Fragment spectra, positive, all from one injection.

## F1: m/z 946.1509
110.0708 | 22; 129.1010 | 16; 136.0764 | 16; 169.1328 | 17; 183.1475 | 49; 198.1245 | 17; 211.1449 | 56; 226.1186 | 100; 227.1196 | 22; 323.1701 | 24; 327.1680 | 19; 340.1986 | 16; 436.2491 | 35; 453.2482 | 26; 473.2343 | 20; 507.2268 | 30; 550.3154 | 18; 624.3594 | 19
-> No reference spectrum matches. No formula scored well. Low-mass fragments fit 136.0764 C8H10NO+, 110.0708 C5H8N3+. Elutes at 5.1 min.

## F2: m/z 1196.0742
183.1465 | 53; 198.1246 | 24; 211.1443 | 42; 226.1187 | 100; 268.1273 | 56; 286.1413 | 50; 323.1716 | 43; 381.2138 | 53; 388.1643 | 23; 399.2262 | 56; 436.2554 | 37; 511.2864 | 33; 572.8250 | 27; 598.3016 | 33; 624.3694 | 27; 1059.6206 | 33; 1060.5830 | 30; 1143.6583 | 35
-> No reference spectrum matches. No formula scored well. Elutes at 5.2 min.

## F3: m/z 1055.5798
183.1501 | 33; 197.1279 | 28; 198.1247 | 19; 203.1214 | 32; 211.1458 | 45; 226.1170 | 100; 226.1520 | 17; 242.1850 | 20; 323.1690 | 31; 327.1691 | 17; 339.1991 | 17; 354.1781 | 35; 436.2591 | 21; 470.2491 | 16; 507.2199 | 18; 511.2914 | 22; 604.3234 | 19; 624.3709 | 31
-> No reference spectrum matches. No formula scored well. Elutes at 5.4 min.

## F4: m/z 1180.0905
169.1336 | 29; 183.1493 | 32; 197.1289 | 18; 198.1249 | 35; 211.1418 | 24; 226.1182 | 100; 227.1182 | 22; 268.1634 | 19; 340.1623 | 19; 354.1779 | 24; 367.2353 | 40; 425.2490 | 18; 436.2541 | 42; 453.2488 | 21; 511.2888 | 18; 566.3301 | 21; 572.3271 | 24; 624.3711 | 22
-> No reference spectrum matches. No formula scored well. Low-mass fragments fit 169.1336 C9H17N2O+. Elutes at 5.3 min.

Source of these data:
Organism: Homo sapiens
Acquired on: maXis
Study design: Untargeted LC-MS/MS metabolomics of human breast milk samples from healthy donors, extracted with methanol-water and run in plates alongside solvent blanks. The deposit is a sample collection without an intervention or group comparison.
Extract: methanol-water (4:1)
Material: breast milk
Method: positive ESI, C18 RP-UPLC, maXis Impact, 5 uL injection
Clinical group: healthy
MassIVE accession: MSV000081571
